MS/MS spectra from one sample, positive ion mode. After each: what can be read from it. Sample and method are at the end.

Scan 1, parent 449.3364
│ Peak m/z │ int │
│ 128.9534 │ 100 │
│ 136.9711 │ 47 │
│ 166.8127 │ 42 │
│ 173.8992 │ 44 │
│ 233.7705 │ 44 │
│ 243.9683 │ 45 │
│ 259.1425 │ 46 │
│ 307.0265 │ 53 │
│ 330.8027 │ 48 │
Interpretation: Ion formula probably C26H45N2O4+. A better scan would help confirm this. Observed at 684 s.

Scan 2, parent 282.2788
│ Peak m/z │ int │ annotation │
│ 95.0853 │ 4 │ C7H11+ │
│ 97.1010 │ 6 │ C7H13+ │
│ 100.0755 │ 3 │ C5H10NO+ │
│ 109.1011 │ 3 │ C8H13+ │
│ 111.1168 │ 4 │ C8H15+ │
│ 114.0913 │ 5 │ C6H12NO+ │
│ 121.1012 │ 3 │ C9H13+ │
│ 128.1071 │ 5 │ C7H14NO+ │
│ 135.1170 │ 6 │ C10H15+ │
│ 142.1227 │ 4 │ C8H16NO+ │
│ 149.1326 │ 5 │ C11H17+ │
│ 156.1384 │ 3 │ C9H18NO+ │
│ 163.1482 │ 4 │  │
│ 170.1541 │ 3 │ C10H20NO+ │
│ 177.1640 │ 3 │  │
│ 247.2423 │ 24 │ C18H31+ (H2O + NH3 lost) │
│ 265.2527 │ 26 │ C18H33O+ (NH3 lost) │
│ 282.2793 │ 100 │ precursor │
Interpretation: Tentatively the lipid FA 18:1 amide (C18H35NO, [M+H]+). Observed at 687 s.

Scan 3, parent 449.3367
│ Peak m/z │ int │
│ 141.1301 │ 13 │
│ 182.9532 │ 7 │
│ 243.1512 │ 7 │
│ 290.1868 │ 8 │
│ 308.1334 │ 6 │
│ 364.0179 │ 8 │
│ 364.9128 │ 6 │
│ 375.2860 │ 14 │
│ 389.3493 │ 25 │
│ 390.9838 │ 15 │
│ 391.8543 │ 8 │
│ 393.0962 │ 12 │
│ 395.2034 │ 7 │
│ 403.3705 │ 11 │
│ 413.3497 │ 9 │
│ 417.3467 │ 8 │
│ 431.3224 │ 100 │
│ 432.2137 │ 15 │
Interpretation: Ion formula probably C26H45N2O4+. Observed at 695 s.

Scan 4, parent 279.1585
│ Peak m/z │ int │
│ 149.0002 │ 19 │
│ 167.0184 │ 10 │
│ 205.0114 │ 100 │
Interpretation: Ion formula probably C16H23O4+. Much of the strong signal is not assigned to this ion. Observed at 701 s.

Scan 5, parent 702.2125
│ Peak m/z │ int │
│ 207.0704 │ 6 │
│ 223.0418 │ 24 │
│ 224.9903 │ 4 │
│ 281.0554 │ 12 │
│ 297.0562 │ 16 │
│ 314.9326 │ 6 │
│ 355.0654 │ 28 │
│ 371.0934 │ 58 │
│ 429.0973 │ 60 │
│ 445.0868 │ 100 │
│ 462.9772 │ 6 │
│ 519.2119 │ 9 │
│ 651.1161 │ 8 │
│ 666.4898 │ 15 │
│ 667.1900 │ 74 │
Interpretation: Likely siloxane background ion. A better scan would help confirm this. Observed at 705 s.

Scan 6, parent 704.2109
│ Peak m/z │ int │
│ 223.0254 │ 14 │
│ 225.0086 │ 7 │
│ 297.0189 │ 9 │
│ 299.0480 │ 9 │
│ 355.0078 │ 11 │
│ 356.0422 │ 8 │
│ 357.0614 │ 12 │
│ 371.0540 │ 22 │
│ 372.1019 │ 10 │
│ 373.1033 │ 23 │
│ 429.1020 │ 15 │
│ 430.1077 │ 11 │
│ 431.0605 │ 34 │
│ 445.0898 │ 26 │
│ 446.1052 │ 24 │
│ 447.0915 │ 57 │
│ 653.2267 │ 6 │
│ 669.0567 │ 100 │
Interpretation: Likely siloxane background ion. A better scan would help confirm this. Observed at 705 s.

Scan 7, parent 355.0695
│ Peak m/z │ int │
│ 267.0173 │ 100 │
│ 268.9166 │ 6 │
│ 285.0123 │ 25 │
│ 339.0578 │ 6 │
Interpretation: Likely siloxane background ion. A better scan would help confirm this. Observed at 708 s.

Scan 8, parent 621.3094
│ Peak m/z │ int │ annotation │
│ 147.1173 │ 4 │ C11H15+ │
│ 159.0808 │ 2 │ C11H11O+ │
│ 215.1436 │ 5 │ C15H19O+ │
│ 223.0526 │ 5 │ C11H12O3P+ │
│ 244.9980 │ 4 │ C5H11O7P2+ │
│ 271.2064 │ 9 │ C19H27O+ │
│ 272.2097 │ 3 │  │
│ 279.1153 │ 6 │ C15H20O3P+ │
│ 295.1100 │ 3 │ C15H20O4P+ │
│ 335.1781 │ 5 │  │
│ 377.0923 │ 5 │ C15H23O7P2+ │
│ 433.1551 │ 36 │ C19H31O7P2+ │
│ 434.1582 │ 7 │  │
│ 453.1239 │ 5 │ C21H27O7P2+ │
│ 454.1272 │ 2 │  │
│ 509.1867 │ 8 │ C25H35O7P2+ │
│ 510.1896 │ 5 │  │
│ 621.3113 │ 100 │ precursor │
Interpretation: C33H51O7P2+; most likely C33H50O7P2 as [M+H]+. No structure assigned. A better scan would help confirm this. Observed at 716 s.
Candidates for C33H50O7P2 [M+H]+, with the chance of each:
- CC(C)(C)c1ccc(OP2OCC3(CO2)COP(=O)(Oc2ccc(C(C)(C)C)cc2C(C)(C)C)OC3)c(C(C)(C)C)c1 (29%)
- CC(C)(C)c1ccc(OP2(=O)OCC3(CO2)COP(=O)(c2ccc(C(C)(C)C)cc2C(C)(C)C)OC3)c(C(C)(C)C)c1 (in silico) (3%)
- something else (68%)

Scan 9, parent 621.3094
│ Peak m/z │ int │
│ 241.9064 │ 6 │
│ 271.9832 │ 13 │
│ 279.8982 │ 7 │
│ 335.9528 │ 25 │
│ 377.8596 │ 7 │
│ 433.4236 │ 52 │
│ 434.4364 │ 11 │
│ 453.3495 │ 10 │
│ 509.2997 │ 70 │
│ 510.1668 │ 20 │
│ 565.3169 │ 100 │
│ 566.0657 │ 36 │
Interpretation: Ion formula C33H51O7P2+; adduct and structure open. A better scan would help confirm this. Observed at 717 s.

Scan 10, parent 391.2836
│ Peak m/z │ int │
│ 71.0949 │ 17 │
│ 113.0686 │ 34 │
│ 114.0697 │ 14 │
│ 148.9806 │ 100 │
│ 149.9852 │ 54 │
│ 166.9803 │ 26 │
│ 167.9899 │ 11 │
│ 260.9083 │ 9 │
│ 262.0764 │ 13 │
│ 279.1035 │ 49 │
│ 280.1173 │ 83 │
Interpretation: Ion formula C24H39O4+; adduct and structure open. A better scan would help confirm this. Much of the strong signal is not assigned to this ion. Observed at 717 s.

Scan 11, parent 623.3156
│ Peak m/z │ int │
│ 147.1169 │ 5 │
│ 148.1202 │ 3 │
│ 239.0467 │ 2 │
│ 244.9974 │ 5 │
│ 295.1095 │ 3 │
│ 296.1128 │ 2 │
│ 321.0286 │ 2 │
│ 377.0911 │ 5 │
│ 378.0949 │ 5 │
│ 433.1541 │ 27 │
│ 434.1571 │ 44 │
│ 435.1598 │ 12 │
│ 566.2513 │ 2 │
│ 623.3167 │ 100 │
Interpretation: Ion formula probably C33H51O7P2+. What was isolated is the M+2 isotope of that ion. Observed at 720 s.

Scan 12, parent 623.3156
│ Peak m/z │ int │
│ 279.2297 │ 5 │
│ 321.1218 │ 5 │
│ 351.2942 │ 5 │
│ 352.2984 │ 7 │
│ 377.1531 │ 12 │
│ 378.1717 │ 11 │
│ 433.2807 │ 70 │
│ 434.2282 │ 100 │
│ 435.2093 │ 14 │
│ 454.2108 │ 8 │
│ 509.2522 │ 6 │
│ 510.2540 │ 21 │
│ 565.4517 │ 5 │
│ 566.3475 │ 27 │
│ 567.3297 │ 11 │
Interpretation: Ion formula probably C33H51O7P2+. What was isolated is the M+2 isotope of that ion. Observed at 720 s.

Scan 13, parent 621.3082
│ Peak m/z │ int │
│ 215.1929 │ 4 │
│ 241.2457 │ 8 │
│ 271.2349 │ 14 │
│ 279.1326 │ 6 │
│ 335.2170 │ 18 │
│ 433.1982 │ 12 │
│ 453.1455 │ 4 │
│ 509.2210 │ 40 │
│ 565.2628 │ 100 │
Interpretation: Ion formula C33H51O7P2+; adduct and structure open. A better scan would help confirm this. Observed at 724 s.

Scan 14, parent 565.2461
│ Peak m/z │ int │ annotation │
│ 159.0804 │ 8 │ C11H11O+ │
│ 193.0412 │ 7 │  │
│ 213.1637 │ 8 │ C16H21+ │
│ 215.1431 │ 30 │ C15H19O+ │
│ 223.0520 │ 72 │ C11H12O3P+ │
│ 241.0623 │ 9 │ C11H14O4P+ │
│ 243.1746 │ 5 │ C17H23O+ │
│ 271.2057 │ 36 │ C19H27O+ │
│ 279.1145 │ 58 │ C15H20O3P+ │
│ 297.1249 │ 7 │ C15H22O4P+ │
│ 335.1770 │ 16 │ C19H28O3P+ │
│ 377.0917 │ 11 │ C15H23O7P2+ │
│ 397.0602 │ 11 │ C17H19O7P2+ │
│ 453.1227 │ 58 │ C21H27O7P2+ │
│ 509.1854 │ 100 │ C25H35O7P2+ (C4H8 lost) │
│ 565.2479 │ 32 │ precursor │
Interpretation: Ion formula probably C29H43O7P2+. Observed at 729 s.

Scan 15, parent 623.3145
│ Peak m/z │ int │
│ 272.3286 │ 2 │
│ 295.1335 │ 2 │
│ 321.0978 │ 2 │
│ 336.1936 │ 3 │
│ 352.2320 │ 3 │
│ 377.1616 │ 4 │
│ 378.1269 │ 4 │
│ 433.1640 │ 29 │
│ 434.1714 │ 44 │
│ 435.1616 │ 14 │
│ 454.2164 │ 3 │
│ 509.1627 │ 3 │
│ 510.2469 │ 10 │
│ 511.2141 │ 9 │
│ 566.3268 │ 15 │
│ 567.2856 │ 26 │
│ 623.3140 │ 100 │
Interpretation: Ion formula probably C33H51O7P2+. What was isolated is the M+2 isotope of that ion. Observed at 729 s.

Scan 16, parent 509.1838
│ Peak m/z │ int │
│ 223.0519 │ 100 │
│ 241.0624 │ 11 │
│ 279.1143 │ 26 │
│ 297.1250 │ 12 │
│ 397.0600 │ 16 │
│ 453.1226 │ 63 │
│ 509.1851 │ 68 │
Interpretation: Likely metal adduct ion. Observed at 731 s.

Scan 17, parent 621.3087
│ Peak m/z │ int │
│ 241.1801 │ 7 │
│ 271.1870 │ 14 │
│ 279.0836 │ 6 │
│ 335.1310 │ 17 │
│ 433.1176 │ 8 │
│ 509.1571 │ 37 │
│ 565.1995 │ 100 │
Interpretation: Ion formula C33H51O7P2+; adduct and structure open. A better scan would help confirm this. Much of the strong signal is not assigned to this ion. Observed at 733 s.

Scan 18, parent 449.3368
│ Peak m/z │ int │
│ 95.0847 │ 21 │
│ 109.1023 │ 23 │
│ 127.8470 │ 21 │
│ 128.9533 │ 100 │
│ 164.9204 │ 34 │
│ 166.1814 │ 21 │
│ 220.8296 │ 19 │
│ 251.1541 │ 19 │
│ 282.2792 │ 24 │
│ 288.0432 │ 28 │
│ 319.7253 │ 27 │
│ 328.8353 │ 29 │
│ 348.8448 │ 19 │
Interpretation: Ion formula probably C26H45N2O4+. A better scan would help confirm this. Observed at 742 s.

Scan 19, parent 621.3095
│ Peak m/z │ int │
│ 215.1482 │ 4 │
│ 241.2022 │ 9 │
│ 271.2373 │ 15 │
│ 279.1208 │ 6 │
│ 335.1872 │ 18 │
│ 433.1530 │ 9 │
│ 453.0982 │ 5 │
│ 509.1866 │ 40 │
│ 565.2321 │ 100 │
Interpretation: Ion formula C33H51O7P2+; adduct and structure open. A better scan would help confirm this. Much of the strong signal is not assigned to this ion. Observed at 747 s.

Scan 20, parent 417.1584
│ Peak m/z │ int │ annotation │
│ 117.0099 │ 4 │  │
│ 147.0207 │ 7 │ C5H8O3P+ │
│ 147.1169 │ 9 │ C11H15+ │
│ 159.0206 │ 1 │ C6H8O3P+ │
│ 159.0806 │ 1 │ C11H11O+ │
│ 161.1325 │ 1 │ C12H17+ │
│ 165.0312 │ 5 │  │
│ 189.1639 │ 2 │ C14H21+ │
│ 210.9922 │ 2 │ C5H9O5P2+ │
│ 215.0833 │ 1 │ C10H16O3P+ │
│ 215.1432 │ 3 │ C15H19O+ │
│ 223.0521 │ 3 │ C11H12O3P+ │
│ 229.0027 │ 16 │ C5H11O6P2+ │
│ 271.2059 │ 1 │  │
│ 279.1146 │ 4 │ C15H20O3P+ │
│ 305.0339 │ 6 │ C11H15O6P2+ │
│ 361.0965 │ 13 │ C15H23O6P2+ (C4H8 lost) │
│ 417.1588 │ 100 │ precursor │
Interpretation: [M+H]+ of C19H30O6P2; best candidate, uncertain: CC(C)(C)c1ccc(OP2OCC3(COP(O)OC3)CO2)c(C(C)(C)C)c1. Observed at 750 s.
Candidates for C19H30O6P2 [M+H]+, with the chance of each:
- CC(C)(C)c1ccc(OP2OCC3(COP(O)OC3)CO2)c(C(C)(C)C)c1 (58%)
- something else (42%)

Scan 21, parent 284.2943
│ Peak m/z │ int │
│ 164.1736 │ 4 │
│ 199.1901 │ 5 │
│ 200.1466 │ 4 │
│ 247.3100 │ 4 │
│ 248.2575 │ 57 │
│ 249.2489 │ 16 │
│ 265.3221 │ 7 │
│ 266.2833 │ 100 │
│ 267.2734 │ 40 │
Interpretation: C18H38NO+; most likely C18H37NO as [M+H]+. No structure assigned. Observed at 756 s.

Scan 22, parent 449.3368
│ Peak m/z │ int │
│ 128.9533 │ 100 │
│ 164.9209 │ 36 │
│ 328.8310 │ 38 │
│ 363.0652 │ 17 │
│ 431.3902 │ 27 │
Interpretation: Ion formula probably C26H45N2O4+. A better scan would help confirm this. Observed at 756 s.

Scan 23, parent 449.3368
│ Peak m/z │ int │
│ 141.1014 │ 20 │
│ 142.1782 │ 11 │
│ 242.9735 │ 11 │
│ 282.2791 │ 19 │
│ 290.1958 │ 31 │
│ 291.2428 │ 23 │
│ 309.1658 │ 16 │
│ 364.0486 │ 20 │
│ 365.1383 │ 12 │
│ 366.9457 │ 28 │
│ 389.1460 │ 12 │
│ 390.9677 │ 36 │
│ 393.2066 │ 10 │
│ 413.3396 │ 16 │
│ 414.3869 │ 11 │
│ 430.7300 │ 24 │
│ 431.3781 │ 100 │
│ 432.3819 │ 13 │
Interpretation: Ion formula probably C26H45N2O4+. A better scan would help confirm this. Observed at 757 s.

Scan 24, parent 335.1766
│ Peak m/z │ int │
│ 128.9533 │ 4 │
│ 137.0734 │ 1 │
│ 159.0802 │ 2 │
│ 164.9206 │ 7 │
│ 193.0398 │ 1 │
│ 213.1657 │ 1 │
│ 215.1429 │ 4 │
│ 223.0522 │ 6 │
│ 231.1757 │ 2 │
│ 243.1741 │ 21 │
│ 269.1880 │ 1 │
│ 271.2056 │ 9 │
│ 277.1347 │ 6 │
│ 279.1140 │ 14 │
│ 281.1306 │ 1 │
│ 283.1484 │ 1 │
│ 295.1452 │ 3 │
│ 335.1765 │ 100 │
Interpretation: Losses from the precursor: C4H8 to 279.1140. Ranked ion formulas (unconfirmed): C20H28ClO2+ (61% of fragment height). Under C20H28ClO2+: peaks explained: 295.1452 C17H24ClO2+, 281.1306 C16H22ClO2+, 279.1140 C16H20ClO2+, 277.1347 C17H22ClO+, 271.2056 C19H27O+, 243.1741 C17H23O+, 223.0522 C12H12ClO2+, 215.1429 C15H19O+, 159.0802 C11H11O+, 137.0734 C6H14ClO+. Observed at 757 s.

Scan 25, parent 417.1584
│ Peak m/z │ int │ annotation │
│ 117.0099 │ 4 │  │
│ 128.9536 │ 1 │  │
│ 133.1011 │ 1 │ C10H13+ │
│ 147.0206 │ 7 │ C5H8O3P+ │
│ 147.1168 │ 9 │ C11H15+ │
│ 161.1330 │ 1 │ C12H17+ │
│ 165.0310 │ 5 │  │
│ 189.1635 │ 2 │ C14H21+ │
│ 210.9917 │ 3 │ C5H9O5P2+ │
│ 215.0831 │ 1 │ C10H16O3P+ │
│ 215.1430 │ 2 │ C15H19O+ │
│ 223.0519 │ 3 │ C11H12O3P+ │
│ 229.0025 │ 16 │ C5H11O6P2+ │
│ 271.2068 │ 1 │  │
│ 279.1143 │ 3 │ C15H20O3P+ │
│ 305.0336 │ 5 │ C11H15O6P2+ │
│ 361.0962 │ 11 │ C15H23O6P2+ (C4H8 lost) │
│ 417.1586 │ 100 │ precursor │
Interpretation: [M+H]+ of C19H30O6P2; best candidate, uncertain: CC(C)(C)c1ccc(OP2OCC3(COP(O)OC3)CO2)c(C(C)(C)C)c1. Observed at 761 s.
Candidates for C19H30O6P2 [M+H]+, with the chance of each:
- CC(C)(C)c1ccc(OP2OCC3(COP(O)OC3)CO2)c(C(C)(C)C)c1 (58%)
- something else (42%)

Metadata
Source: Homo sapiens
Study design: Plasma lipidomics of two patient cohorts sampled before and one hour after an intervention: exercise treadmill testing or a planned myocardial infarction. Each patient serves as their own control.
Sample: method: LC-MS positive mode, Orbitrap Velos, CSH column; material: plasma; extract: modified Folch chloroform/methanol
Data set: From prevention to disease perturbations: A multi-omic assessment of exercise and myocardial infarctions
